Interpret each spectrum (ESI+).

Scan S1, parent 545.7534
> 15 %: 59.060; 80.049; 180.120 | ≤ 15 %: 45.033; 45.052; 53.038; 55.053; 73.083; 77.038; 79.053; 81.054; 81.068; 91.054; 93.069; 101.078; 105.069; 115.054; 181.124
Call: Small ions: 91.054 C7H7+, 80.049 C5H6N+. Eluted at 8.5 min.

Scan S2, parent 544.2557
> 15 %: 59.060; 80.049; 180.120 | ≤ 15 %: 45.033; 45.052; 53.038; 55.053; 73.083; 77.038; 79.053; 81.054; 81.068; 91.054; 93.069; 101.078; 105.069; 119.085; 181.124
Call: Small ions: 91.054 C7H7+, 80.049 C5H6N+. Eluted at 8.6 min.

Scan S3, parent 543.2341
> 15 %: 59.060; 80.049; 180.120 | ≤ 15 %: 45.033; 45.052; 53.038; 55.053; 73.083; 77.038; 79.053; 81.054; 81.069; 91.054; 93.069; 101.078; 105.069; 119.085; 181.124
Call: Small ions: 91.054 C7H7+, 80.049 C5H6N+. Eluted at 8.6 min.

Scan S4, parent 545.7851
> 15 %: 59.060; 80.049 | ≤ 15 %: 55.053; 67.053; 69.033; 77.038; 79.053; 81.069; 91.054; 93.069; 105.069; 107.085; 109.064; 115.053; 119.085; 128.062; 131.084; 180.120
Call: Small ions: 91.054 C7H7+, 80.049 C5H6N+. Eluted at 8.7 min.

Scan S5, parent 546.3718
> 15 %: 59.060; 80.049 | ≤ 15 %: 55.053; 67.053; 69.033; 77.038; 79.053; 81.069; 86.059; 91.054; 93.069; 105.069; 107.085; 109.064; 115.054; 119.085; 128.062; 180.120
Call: Small ions: 91.054 C7H7+, 80.049 C5H6N+. Eluted at 8.7 min.

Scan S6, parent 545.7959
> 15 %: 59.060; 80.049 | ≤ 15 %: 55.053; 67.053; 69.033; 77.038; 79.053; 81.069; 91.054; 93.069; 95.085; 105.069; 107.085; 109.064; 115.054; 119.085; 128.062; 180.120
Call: Small ions: 91.054 C7H7+, 80.049 C5H6N+. Eluted at 8.8 min.

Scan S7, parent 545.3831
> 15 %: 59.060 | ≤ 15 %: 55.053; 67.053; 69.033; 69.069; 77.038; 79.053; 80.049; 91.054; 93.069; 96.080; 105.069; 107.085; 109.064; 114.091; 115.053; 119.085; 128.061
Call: Small ions: 91.054 C7H7+, 80.049 C5H6N+. Eluted at 8.8 min.

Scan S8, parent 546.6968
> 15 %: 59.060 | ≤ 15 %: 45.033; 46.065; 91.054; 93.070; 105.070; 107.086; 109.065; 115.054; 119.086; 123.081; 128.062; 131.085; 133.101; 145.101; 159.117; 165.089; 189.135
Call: Small ions: 119.086 C9H11+, 105.070 C8H9+, 91.054 C7H7+, 59.060 C2H7N2+. Eluted at 9.5 min.

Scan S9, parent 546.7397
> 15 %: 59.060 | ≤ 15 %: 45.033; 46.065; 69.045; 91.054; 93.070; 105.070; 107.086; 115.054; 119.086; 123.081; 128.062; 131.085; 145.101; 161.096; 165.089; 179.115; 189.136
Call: Small ions: 105.070 C8H9+, 91.054 C7H7+, 59.060 C2H7N2+. Eluted at 9.5 min.

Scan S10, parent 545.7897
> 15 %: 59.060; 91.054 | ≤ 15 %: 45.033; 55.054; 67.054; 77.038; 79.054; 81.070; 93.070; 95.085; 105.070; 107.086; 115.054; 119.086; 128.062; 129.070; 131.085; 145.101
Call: Small ions: 145.101 C11H13+, 131.085 C10H11+, 129.070 C10H9+, 119.086 C9H11+, 115.054 C9H7+, 107.086 C8H11+, 105.070 C8H9+, 95.085 C7H11+, 93.070 C7H9+, 91.054 C7H7+, 81.070 C6H9+, 79.054 C6H7+, 77.038 C6H5+, 67.054 C5H7+, 59.060 C2H7N2+, 55.054 C4H7+. Commonly read as 91.054 (benzyl or tropylium), though other structures fit. Eluted at 9.5 min.

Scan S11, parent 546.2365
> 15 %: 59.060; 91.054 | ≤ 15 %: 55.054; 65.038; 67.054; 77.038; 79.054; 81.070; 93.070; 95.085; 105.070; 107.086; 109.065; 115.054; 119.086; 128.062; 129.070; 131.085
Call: Small ions: 129.070 C10H9+, 119.086 C9H11+, 115.054 C9H7+, 109.065 C7H9O+, 107.086 C8H11+, 105.070 C8H9+, 95.085 C7H11+, 93.070 C7H9+, 91.054 C7H7+, 81.070 C6H9+, 79.054 C6H7+, 77.038 C6H5+, 67.054 C5H7+, 65.038 C5H5+, 59.060 C2H7N2+, 55.054 C4H7+. Commonly read as 91.054 (benzyl or tropylium), though other structures fit. Eluted at 9.6 min.

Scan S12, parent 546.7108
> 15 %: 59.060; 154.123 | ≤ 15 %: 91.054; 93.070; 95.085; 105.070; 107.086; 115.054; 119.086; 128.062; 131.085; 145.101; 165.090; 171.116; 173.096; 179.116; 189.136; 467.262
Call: Small ions: 154.123 C9H16NO+, 145.101 C11H13+, 119.086 C9H11+, 115.054 C9H7+, 105.070 C8H9+, 95.085 C7H11+, 91.054 C7H7+, 59.060 C2H7N2+. Eluted at 9.6 min.

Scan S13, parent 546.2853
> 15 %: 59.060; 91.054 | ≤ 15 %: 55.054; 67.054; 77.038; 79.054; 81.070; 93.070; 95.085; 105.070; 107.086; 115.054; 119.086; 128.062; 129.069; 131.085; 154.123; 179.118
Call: Small ions: 154.123 C9H16NO+, 131.085 C10H11+, 119.086 C9H11+, 115.054 C9H7+, 107.086 C8H11+, 105.070 C8H9+, 95.085 C7H11+, 93.070 C7H9+, 91.054 C7H7+, 81.070 C6H9+, 79.054 C6H7+, 77.038 C6H5+, 67.054 C5H7+, 59.060 C2H7N2+, 55.054 C4H7+. Commonly read as 91.054 (benzyl or tropylium), though other structures fit. Eluted at 9.6 min.

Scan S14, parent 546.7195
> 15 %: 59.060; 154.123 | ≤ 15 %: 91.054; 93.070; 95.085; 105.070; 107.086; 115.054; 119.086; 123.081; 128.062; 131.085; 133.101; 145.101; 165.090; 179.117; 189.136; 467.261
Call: Small ions: 154.123 C9H16NO+, 145.101 C11H13+, 119.086 C9H11+, 105.070 C8H9+, 95.085 C7H11+, 91.054 C7H7+, 59.060 C2H7N2+. Eluted at 9.6 min.

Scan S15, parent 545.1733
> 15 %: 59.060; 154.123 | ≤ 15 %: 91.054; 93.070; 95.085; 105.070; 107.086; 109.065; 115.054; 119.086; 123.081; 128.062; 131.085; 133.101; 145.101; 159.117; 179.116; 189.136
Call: Small ions: 154.123 C9H16NO+, 119.086 C9H11+, 105.070 C8H9+, 95.085 C7H11+, 91.054 C7H7+, 59.060 C2H7N2+. Candidate ion formulas, none certain: C30H29N2O6S+, score 0.29. Eluted at 9.6 min.

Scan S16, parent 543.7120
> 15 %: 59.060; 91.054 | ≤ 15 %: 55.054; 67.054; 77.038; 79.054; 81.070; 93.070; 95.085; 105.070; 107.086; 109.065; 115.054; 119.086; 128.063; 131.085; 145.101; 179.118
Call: Small ions: 145.101 C11H13+, 131.085 C10H11+, 119.086 C9H11+, 115.054 C9H7+, 109.065 C7H9O+, 107.086 C8H11+, 105.070 C8H9+, 95.085 C7H11+, 93.070 C7H9+, 91.054 C7H7+, 81.070 C6H9+, 79.054 C6H7+, 77.038 C6H5+, 67.054 C5H7+, 59.060 C2H7N2+, 55.054 C4H7+. Commonly read as 91.054 (benzyl or tropylium), though other structures fit. Eluted at 9.6 min.

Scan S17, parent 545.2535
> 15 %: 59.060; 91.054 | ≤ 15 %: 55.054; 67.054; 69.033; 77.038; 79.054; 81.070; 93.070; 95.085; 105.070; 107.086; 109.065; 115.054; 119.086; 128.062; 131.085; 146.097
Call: Small ions: 146.097 C10H12N+, 131.085 C10H11+, 119.086 C9H11+, 115.054 C9H7+, 109.065 C7H9O+, 107.086 C8H11+, 105.070 C8H9+, 95.085 C7H11+, 93.070 C7H9+, 91.054 C7H7+, 81.070 C6H9+, 79.054 C6H7+, 77.038 C6H5+, 69.033 C4H5O+, 67.054 C5H7+, 59.060 C2H7N2+, 55.054 C4H7+. Commonly read as 91.054 (benzyl or tropylium), though other structures fit. Eluted at 9.7 min.

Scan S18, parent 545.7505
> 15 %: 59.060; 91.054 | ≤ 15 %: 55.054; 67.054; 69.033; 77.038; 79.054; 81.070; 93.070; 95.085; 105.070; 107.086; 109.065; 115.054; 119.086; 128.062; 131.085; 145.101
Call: Small ions: 145.101 C11H13+, 131.085 C10H11+, 119.086 C9H11+, 115.054 C9H7+, 109.065 C7H9O+, 107.086 C8H11+, 105.070 C8H9+, 95.085 C7H11+, 93.070 C7H9+, 91.054 C7H7+, 81.070 C6H9+, 79.054 C6H7+, 77.038 C6H5+, 69.033 C4H5O+, 67.054 C5H7+, 59.060 C2H7N2+, 55.054 C4H7+. Commonly read as 91.054 (benzyl or tropylium), though other structures fit. Eluted at 9.7 min.

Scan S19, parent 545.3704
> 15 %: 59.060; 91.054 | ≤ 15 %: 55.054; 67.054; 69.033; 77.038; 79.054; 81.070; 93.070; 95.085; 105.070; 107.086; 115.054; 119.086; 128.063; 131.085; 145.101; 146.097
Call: Small ions: 146.097 C10H12N+, 145.101 C11H13+, 131.085 C10H11+, 119.086 C9H11+, 115.054 C9H7+, 107.086 C8H11+, 105.070 C8H9+, 95.085 C7H11+, 93.070 C7H9+, 91.054 C7H7+, 81.070 C6H9+, 79.054 C6H7+, 77.038 C6H5+, 69.033 C4H5O+, 67.054 C5H7+, 59.060 C2H7N2+, 55.054 C4H7+. Commonly read as 91.054 (benzyl or tropylium), though other structures fit. Eluted at 9.7 min.

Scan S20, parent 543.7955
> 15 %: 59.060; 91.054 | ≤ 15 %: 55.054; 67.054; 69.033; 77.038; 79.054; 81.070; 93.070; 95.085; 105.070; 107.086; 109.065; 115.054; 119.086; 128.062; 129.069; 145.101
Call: Small ions: 145.101 C11H13+, 119.086 C9H11+, 115.054 C9H7+, 109.065 C7H9O+, 107.086 C8H11+, 105.070 C8H9+, 95.085 C7H11+, 93.070 C7H9+, 91.054 C7H7+, 81.070 C6H9+, 79.054 C6H7+, 77.038 C6H5+, 69.033 C4H5O+, 67.054 C5H7+, 59.060 C2H7N2+, 55.054 C4H7+. Commonly read as 91.054 (benzyl or tropylium), though other structures fit. Eluted at 9.7 min.

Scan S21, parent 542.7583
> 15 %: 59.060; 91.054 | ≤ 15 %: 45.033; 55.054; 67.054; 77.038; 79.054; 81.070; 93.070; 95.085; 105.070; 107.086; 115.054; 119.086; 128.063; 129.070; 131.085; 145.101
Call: Small ions: 145.101 C11H13+, 129.070 C10H9+, 119.086 C9H11+, 115.054 C9H7+, 107.086 C8H11+, 105.070 C8H9+, 95.085 C7H11+, 93.070 C7H9+, 91.054 C7H7+, 81.070 C6H9+, 79.054 C6H7+, 77.038 C6H5+, 67.054 C5H7+, 59.060 C2H7N2+, 55.054 C4H7+. Commonly read as 91.054 (benzyl or tropylium), though other structures fit. Eluted at 9.7 min.

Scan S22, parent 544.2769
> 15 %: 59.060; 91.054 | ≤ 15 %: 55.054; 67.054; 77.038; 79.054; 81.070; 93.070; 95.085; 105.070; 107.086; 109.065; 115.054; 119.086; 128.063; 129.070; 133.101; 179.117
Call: Small ions: 129.070 C10H9+, 119.086 C9H11+, 115.054 C9H7+, 109.065 C7H9O+, 107.086 C8H11+, 105.070 C8H9+, 95.085 C7H11+, 93.070 C7H9+, 91.054 C7H7+, 81.070 C6H9+, 79.054 C6H7+, 77.038 C6H5+, 67.054 C5H7+, 59.060 C2H7N2+, 55.054 C4H7+. Commonly read as 91.054 (benzyl or tropylium), though other structures fit. Eluted at 9.8 min.

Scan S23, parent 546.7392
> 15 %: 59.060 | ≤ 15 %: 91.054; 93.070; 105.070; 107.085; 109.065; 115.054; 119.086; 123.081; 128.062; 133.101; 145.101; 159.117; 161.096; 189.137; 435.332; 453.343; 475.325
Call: Small ions: 119.086 C9H11+, 105.070 C8H9+, 91.054 C7H7+, 59.060 C2H7N2+. Eluted at 9.9 min.

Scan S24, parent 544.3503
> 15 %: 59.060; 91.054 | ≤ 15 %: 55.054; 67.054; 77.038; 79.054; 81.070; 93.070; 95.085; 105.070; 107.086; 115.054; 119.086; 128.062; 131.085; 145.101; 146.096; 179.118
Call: Small ions: 146.096 C10H12N+, 145.101 C11H13+, 131.085 C10H11+, 119.086 C9H11+, 115.054 C9H7+, 107.086 C8H11+, 105.070 C8H9+, 95.085 C7H11+, 93.070 C7H9+, 91.054 C7H7+, 81.070 C6H9+, 79.054 C6H7+, 77.038 C6H5+, 67.054 C5H7+, 59.060 C2H7N2+, 55.054 C4H7+. Commonly read as 91.054 (benzyl or tropylium), though other structures fit. Candidate ion formulas, none certain: C32H47N3NaO3+, score 0.08. Eluted at 9.9 min.

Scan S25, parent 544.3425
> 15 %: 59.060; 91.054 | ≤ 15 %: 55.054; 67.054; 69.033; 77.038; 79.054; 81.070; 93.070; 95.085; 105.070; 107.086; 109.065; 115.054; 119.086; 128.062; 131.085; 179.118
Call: Small ions: 131.085 C10H11+, 119.086 C9H11+, 115.054 C9H7+, 109.065 C7H9O+, 107.086 C8H11+, 105.070 C8H9+, 95.085 C7H11+, 93.070 C7H9+, 91.054 C7H7+, 81.070 C6H9+, 79.054 C6H7+, 77.038 C6H5+, 69.033 C4H5O+, 67.054 C5H7+, 59.060 C2H7N2+, 55.054 C4H7+. Commonly read as 91.054 (benzyl or tropylium), though other structures fit. Eluted at 9.9 min.

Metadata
Organism listed for the study: Water
Study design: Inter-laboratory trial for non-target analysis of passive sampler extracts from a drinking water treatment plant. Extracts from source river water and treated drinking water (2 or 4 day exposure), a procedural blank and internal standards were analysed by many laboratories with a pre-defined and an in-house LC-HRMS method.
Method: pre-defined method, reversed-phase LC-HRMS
Material: drinking water passive sampler extract
